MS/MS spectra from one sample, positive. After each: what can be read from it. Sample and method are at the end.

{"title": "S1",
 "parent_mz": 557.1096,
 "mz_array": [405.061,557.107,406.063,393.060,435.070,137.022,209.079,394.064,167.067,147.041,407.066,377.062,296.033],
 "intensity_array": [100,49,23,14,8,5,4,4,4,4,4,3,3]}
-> Assigned ions: 405.061 C22H13O8+, 393.060 C21H13O8+. Best ion formula, uncertain: C30H21O11+. (p = 0.70). Retention time: 303 s.
Structure candidates for C30H20O11 [M+H]+, most likely first: O=c1cc2oc(-c3ccc(O)c(O)c3)c(O)c3c4c(O)c5c(cc4oc(c1)c23)OC(c1ccc(O)c(O)c1)C(O)C5, p=0.26; O=c1cc2oc(-c3ccc(O)c(O)c3)c(O)c3c4c(O)cc5c(c4oc(c1)c23)CC(O)C(c1ccc(O)c(O)c1)O5, p=0.19; not listed, p=0.55

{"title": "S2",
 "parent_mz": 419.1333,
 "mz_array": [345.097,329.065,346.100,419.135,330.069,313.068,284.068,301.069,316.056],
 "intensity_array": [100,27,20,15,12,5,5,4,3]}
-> Peaks explained: 345.097 C18H17O7+, 329.065 C17H13O7+, 313.068 C17H13O6+. Best ion formula, uncertain: C21H23O9+. (p = 0.81). Retention time: 328 s.

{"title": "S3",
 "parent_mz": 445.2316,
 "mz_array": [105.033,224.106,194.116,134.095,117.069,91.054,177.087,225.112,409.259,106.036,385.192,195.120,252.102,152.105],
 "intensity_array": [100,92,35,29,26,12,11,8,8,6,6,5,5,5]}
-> Formula candidates: C24H33N2O6+ (86% of fragment height). Retention time: 374 s.

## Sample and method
Source given for the study: food metagenome
Instrument: maXis
Study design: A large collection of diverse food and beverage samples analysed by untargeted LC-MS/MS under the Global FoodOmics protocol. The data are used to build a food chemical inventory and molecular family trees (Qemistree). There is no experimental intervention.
Sample metadata: material: husk of betel nut; method: dilution 1x
Dataset: GFOP - subsets - Qemistree
Tags: food, global foodomics
